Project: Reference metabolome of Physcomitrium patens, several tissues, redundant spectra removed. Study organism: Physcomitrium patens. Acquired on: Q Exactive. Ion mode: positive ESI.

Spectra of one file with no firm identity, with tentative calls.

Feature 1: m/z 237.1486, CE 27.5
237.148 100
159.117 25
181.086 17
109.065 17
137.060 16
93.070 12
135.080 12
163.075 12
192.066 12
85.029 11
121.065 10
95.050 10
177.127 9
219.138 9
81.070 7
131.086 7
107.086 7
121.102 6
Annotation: Likely formula C14H20O3 ([M+H]+, ion C14H21O3+).
Peak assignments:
237.148 = C14H21O3+ (precursor)
219.138 = C14H19O2+ loss of H2O
181.086 = C10H13O3+ loss of C4H8
177.127 = C12H17O+ loss of C2H4O2
163.075 = C10H11O2+ loss of C4H10O
159.117 = C12H15+ loss of C2H6O3
137.060 = C8H9O2+
135.080 = C9H11O+
131.086 = C10H11+
121.102 = C9H13+
121.065 = C8H9O+
109.065 = C7H9O+
107.086 = C8H11+
95.050 = C6H7O+
93.070 = C7H9+
85.029 = C4H5O2+
81.070 = C6H9+

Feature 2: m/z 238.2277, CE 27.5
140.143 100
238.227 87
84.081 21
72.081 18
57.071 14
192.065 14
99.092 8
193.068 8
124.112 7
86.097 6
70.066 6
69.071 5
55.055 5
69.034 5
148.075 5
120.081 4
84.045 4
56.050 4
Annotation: Likely formula C14H27N3 ([M+H]+, ion C14H28N3+).
Peak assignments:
238.227 = C14H28N3+ (precursor)
140.143 = C9H18N+ loss of C5H10N2
124.112 = C8H14N+
120.081 = C8H10N+
99.092 = C5H11N2+
86.097 = C5H12N+
84.081 = C5H10N+
72.081 = C4H10N+
70.066 = C4H8N+
69.071 = C5H9+
57.071 = C4H9+
55.055 = C4H7+

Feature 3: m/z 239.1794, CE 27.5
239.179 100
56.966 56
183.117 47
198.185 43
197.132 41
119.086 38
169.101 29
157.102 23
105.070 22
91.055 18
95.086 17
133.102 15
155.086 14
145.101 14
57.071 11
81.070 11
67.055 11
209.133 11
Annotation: Best ion formula, uncertain: C18H23+.
Peak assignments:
239.179 = C18H23+ (precursor)
209.133 = C16H17+ loss of C2H6
197.132 = C15H17+ loss of C3H6
183.117 = C14H15+ loss of C4H8
169.101 = C13H13+ loss of C5H10
157.102 = C12H13+ loss of C6H10
155.086 = C12H11+ loss of C6H12
145.101 = C11H13+ loss of C7H10
133.102 = C10H13+
119.086 = C9H11+
105.070 = C8H9+
95.086 = C7H11+
91.055 = C7H7+
81.070 = C6H9+
67.055 = C5H7+
57.071 = C4H9+

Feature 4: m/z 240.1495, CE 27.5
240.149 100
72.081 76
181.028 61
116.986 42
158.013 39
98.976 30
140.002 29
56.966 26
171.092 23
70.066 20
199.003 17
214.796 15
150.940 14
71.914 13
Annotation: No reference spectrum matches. Formula: undetermined. By mass alone: 171.092 C11H11N2+, 70.066 C4H8N+. Often a marker: 70.066 (proline immonium); isomers are possible.

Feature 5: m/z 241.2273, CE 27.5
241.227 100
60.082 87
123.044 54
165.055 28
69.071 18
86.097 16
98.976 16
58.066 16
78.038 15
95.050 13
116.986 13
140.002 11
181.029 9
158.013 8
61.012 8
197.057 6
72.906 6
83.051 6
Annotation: Best ion formula, uncertain: C14H29N2O+.
Structure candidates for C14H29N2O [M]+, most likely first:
trimethyl-[8-(prop-2-enoylamino)octyl]azanium, C=CC(=O)NCCCCCCCC[N+](C)(C)C, p=5%
C=CCCCCCCCC(=O)NC[N+](C)(C)C (in silico), p=5%
trimethyl-[7-(2-methylprop-2-enoylamino)heptyl]azanium, C=C(C)C(=O)NCCCCCCC[N+](C)(C)C, p=3%
not listed, p=87%
Peak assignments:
241.227 = C14H29N2O+ (precursor)
95.050 = C6H7O+
86.097 = C5H12N+
69.071 = C5H9+
60.082 = C3H10N+
58.066 = C3H8N+

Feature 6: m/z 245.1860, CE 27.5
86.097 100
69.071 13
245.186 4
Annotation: [M+H]+ of C12H24N2O3; a weak lead is H-Leu-Ile-OH, CCC(C)C(NC(=O)C(N)CC(C)C)C(=O)O or something close to it. Class: Carboxylic acids and derivatives.
Structure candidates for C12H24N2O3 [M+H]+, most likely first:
Isoleucylisoleucine, CCC(C)C(N)C(=O)NC(C(=O)O)C(C)CC, p=6%
Leucylleucine, CC(C)CC(N)C(=O)NC(CC(C)C)C(=O)O, p=5%
H-Leu-Ile-OH, CCC(C)C(NC(=O)C(N)CC(C)C)C(=O)O, p=5%
H-Ile-Leu-OH, CCC(C)C(N)C(=O)NC(CC(C)C)C(=O)O, p=4%
not listed, p=80%
Peak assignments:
245.186 = C12H25N2O3+ (precursor)
86.097 = C5H12N+
69.071 = C5H9+

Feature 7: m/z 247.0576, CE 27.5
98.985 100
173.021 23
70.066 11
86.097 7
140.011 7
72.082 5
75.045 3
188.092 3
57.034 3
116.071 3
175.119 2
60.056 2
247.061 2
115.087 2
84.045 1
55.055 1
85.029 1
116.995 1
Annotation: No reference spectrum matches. Formula: undetermined.

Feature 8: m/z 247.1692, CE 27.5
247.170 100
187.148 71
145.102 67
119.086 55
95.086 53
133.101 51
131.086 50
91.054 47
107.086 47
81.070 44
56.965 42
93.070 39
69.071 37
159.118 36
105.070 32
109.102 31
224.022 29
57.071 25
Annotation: Likely formula C16H22O2 ([M+H]+, ion C16H23O2+).
Peak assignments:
247.170 = C16H23O2+ (precursor)
187.148 = C14H19+ loss of C2H4O2
159.118 = C12H15+ loss of C4H8O2
145.102 = C11H13+
133.101 = C10H13+
131.086 = C10H11+
119.086 = C9H11+
109.102 = C8H13+
107.086 = C8H11+
105.070 = C8H9+
95.086 = C7H11+
93.070 = C7H9+
91.054 = C7H7+
81.070 = C6H9+
69.071 = C5H9+
57.071 = C4H9+

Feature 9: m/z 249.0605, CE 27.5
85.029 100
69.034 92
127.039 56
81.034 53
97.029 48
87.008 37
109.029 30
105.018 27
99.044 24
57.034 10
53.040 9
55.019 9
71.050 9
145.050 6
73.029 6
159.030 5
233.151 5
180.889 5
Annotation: [M+H-H2O]+ of C9H14O9; a weak lead is O=C(O)CC(=O)OCC1OC(O)C(O)C(O)C1O or something close to it.
Structure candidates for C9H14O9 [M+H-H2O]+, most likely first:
O=C(O)CC(=O)OCC1OC(O)C(O)C(O)C1O, p=53%
O=CC(O)C(O)C(O)C(O)COC(=O)CC(=O)O, p=4%
not listed, p=43%
Peak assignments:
159.030 = C6H7O5+ loss of C3H6O3
145.050 = C6H9O4+
127.039 = C6H7O3+
109.029 = C6H5O2+
105.018 = C3H5O4+
99.044 = C5H7O2+
97.029 = C5H5O2+
87.008 = C3H3O3+
85.029 = C4H5O2+
81.034 = C5H5O+
73.029 = C3H5O2+
71.050 = C4H7O+
69.034 = C4H5O+
57.034 = C3H5O+
55.019 = C3H3O+
53.040 = C4H5+

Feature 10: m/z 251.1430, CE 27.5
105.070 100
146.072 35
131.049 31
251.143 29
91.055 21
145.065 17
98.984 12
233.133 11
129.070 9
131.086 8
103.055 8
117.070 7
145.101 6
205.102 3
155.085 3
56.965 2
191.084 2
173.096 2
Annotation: Likely formula C18H18O ([M+H]+, ion C18H19O+).
Peak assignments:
251.143 = C18H19O+ (precursor)
233.133 = C18H17+ loss of H2O
146.072 = C10H10O+•
145.101 = C11H13+
145.065 = C10H9O+
131.086 = C10H11+
131.049 = C9H7O+
129.070 = C10H9+
117.070 = C9H9+
105.070 = C8H9+
103.055 = C8H7+
91.055 = C7H7+

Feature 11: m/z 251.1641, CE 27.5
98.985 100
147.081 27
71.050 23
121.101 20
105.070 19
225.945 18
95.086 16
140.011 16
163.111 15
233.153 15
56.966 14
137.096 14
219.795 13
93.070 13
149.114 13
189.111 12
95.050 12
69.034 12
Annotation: Composition C15H23O3+; not identified further. Some main peaks are unassigned, so the spectrum may be mixed.

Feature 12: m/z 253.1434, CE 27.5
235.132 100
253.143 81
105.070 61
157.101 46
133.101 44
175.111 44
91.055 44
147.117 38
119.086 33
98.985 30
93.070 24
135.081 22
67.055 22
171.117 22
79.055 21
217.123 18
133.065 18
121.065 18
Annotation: Likely formula C14H20O4 ([M+H]+, ion C14H21O4+).
Peak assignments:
253.143 = C14H21O4+ (precursor)
217.123 = C14H17O2+ loss of 2 H2O
175.111 = C12H15O+ loss of C2H6O3
171.117 = C13H15+ loss of CH6O4
157.101 = C12H13+ loss of C2H8O4
147.117 = C11H15+
135.081 = C9H11O+
133.101 = C10H13+
133.065 = C9H9O+
121.065 = C8H9O+
119.086 = C9H11+
105.070 = C8H9+
93.070 = C7H9+
91.055 = C7H7+
79.055 = C6H7+
67.055 = C5H7+

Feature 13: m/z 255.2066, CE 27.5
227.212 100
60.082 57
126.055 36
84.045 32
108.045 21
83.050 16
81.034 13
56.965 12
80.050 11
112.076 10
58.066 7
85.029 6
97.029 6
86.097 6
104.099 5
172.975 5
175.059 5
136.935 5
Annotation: Best ion formula, uncertain: C14H27N2O2+.
Peak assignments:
227.212 = C13H27N2O+ loss of CO
126.055 = C6H8NO2+
112.076 = C6H10NO+
108.045 = C6H6NO+
97.029 = C5H5O2+
86.097 = C5H12N+
85.029 = C4H5O2+
84.045 = C4H6NO+
83.050 = C5H7O+
81.034 = C5H5O+
80.050 = C5H6N+
60.082 = C3H10N+
58.066 = C3H8N+

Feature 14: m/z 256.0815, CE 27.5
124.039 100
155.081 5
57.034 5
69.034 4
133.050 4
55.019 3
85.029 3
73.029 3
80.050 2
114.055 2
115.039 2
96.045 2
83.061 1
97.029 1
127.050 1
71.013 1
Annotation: [M]+ of C11H14NO6, probably ribosylnicotinic acid, O=C([O-])c1ccc[n+](C2OC(CO)C(O)C2O)c1. Class: Organooxygen compounds.
Structure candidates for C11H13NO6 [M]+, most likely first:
ribosylnicotinic acid, O=C([O-])c1ccc[n+](C2OC(CO)C(O)C2O)c1, p=82%
not listed, p=18%
Peak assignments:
124.039 = C6H6NO2+
57.034 = C3H5O+

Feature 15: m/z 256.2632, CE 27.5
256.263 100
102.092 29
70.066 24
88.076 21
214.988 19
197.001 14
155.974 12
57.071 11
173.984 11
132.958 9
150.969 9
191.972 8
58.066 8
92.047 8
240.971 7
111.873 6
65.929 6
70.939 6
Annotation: Likely formula C16H33NO ([M+H]+, ion C16H34NO+).

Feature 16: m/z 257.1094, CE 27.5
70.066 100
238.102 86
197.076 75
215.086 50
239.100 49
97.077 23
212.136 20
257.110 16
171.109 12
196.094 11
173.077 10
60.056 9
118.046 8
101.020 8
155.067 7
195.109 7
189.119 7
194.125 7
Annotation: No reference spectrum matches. Formula: undetermined. Neutral losses: H2O to 239.100, C3H2O3 to 171.109. By mass alone: 97.077 C5H9N2+.

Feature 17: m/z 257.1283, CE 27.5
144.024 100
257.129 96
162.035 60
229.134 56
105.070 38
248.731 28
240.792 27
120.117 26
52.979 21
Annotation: Best ion formula, uncertain: C15H17N2O2+.

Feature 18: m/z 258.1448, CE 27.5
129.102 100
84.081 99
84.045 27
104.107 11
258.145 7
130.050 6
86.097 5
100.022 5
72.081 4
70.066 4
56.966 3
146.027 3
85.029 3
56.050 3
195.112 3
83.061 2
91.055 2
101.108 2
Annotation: Likely formula C11H19N3O4 ([M+H]+, ion C11H20N3O4+).
Structure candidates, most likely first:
NC(CCC(=O)NC1CCCCNC1=O)C(=O)O as [M+H]+ (in silico), p=15%
gamma-Glutamyllysine, NCCCCC(NC(=O)CCC(N)C(=O)O)C(=O)O as [M+H-H2O]+, p=4%
4-amino-5-oxo-5-[(2-oxoazepan-3-yl)amino]pentanoic acid, NC(CCC(=O)O)C(=O)NC1CCCCNC1=O as [M+H]+, p=3%
not listed, p=78%
Peak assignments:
258.145 = C11H20N3O4+ (precursor)
130.050 = C5H8NO3+
129.102 = C6H13N2O+
104.107 = C5H14NO+
86.097 = C5H12N+
84.081 = C5H10N+
84.045 = C4H6NO+

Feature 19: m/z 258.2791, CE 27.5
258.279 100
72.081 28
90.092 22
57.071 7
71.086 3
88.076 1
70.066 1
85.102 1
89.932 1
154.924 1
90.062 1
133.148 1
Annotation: [M]+ of C16H36NO; a weak lead is dodecyl-(2-hydroxyethyl)-dimethylazanium, CCCCCCCCCCCC[N+](C)(C)CCO or something close to it.
Structure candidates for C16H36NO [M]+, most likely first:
dodecyl-(2-hydroxyethyl)-dimethylazanium, CCCCCCCCCCCC[N+](C)(C)CCO, p=67%
not listed, p=33%
Peak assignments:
258.279 = C16H36NO+ (precursor)
90.092 = C4H12NO+
88.076 = C4H10NO+
85.102 = C6H13+
72.081 = C4H10N+
71.086 = C5H11+
70.066 = C4H8N+
57.071 = C4H9+

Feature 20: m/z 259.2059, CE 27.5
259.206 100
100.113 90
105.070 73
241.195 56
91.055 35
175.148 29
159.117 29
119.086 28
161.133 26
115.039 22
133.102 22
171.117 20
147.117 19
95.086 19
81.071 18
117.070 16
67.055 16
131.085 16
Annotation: Composition C18H27O+; not identified further.
Peak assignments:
259.206 = C18H27O+ (precursor)
241.195 = C18H25+ loss of H2O
175.148 = C13H19+ loss of C5H8O
171.117 = C13H15+ loss of C5H12O
161.133 = C12H17+ loss of C6H10O
159.117 = C12H15+
147.117 = C11H15+
133.102 = C10H13+
131.085 = C10H11+
119.086 = C9H11+
117.070 = C9H9+
105.070 = C8H9+
95.086 = C7H11+
91.055 = C7H7+
81.071 = C6H9+
67.055 = C5H7+

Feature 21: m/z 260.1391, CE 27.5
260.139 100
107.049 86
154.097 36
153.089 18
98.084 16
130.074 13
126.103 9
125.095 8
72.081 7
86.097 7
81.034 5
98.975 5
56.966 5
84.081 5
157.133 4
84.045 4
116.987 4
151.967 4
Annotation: Best ion formula, uncertain: C14H18N3O2+.
Peak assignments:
260.139 = C14H18N3O2+ (precursor)
154.097 = C7H12N3O+
153.089 = C7H11N3O+•
126.103 = C6H12N3+
107.049 = C7H7O+
86.097 = C5H12N+
84.081 = C5H10N+
84.045 = C4H6NO+
81.034 = C5H5O+
72.081 = C4H10N+

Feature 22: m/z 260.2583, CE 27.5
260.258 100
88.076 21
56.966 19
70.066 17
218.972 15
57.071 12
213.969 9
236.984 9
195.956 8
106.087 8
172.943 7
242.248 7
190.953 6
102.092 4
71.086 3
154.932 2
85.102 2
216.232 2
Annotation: Composition C15H34NO2+; not identified further.

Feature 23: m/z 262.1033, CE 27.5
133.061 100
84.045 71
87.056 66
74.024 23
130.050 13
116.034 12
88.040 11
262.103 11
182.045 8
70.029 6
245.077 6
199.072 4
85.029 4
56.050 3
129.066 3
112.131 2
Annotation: [M+H]+ of C9H15N3O6, probably gamma-Glutamylasparagine, NC(=O)CC(NC(=O)CCC(N)C(=O)O)C(=O)O. Class: Carboxylic acids and derivatives.
Structure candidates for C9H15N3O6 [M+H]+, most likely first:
gamma-Glutamylasparagine, NC(=O)CC(NC(=O)CCC(N)C(=O)O)C(=O)O, p=72%
glu-asn, NC(=O)CC(NC(=O)C(N)CCC(=O)O)C(=O)O, p=3%
not listed, p=25%
Peak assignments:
262.103 = C9H16N3O6+ (precursor)
245.077 = C9H13N2O6+ loss of NH3
182.045 = C8H8NO4+ loss of CH8N2O2
133.061 = C4H9N2O3+
130.050 = C5H8NO3+
116.034 = C4H6NO3+
88.040 = C3H6NO2+
87.056 = C3H7N2O+
84.045 = C4H6NO+
74.024 = C2H4NO2+
70.029 = C3H4NO+

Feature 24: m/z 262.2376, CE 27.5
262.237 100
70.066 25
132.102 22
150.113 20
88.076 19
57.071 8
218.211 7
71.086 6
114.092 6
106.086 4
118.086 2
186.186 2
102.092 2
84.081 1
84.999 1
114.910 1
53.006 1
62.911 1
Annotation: Tentatively tris(2-hydroxyethyl)-octylazanium, CCCCCCCC[N+](CCO)(CCO)CCO (C14H32NO3, [M]+).
Structure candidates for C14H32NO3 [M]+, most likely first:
tris(2-hydroxyethyl)-octylazanium, CCCCCCCC[N+](CCO)(CCO)CCO, p=68%
not listed, p=32%
Peak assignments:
262.237 = C14H32NO3+ (precursor)
218.211 = C12H28NO2+ loss of C2H4O
186.186 = C11H24NO+ loss of C3H8O2
150.113 = C6H16NO3+
132.102 = C6H14NO2+
118.086 = C5H12NO2+
114.092 = C6H12NO+
106.086 = C4H12NO2+
102.092 = C5H12NO+
88.076 = C4H10NO+
84.081 = C5H10N+
71.086 = C5H11+
70.066 = C4H8N+
57.071 = C4H9+

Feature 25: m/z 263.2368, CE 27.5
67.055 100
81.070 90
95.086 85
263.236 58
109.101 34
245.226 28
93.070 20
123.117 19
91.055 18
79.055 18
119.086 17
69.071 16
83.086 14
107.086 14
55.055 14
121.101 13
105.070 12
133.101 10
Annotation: Composition C18H31O+; not identified further.
Peak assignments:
263.236 = C18H31O+ (precursor)
245.226 = C18H29+ loss of H2O
133.101 = C10H13+
123.117 = C9H15+
121.101 = C9H13+
119.086 = C9H11+
109.101 = C8H13+
107.086 = C8H11+
105.070 = C8H9+
95.086 = C7H11+
93.070 = C7H9+
91.055 = C7H7+
83.086 = C6H11+
81.070 = C6H9+
79.055 = C6H7+
69.071 = C5H9+
67.055 = C5H7+
55.055 = C4H7+
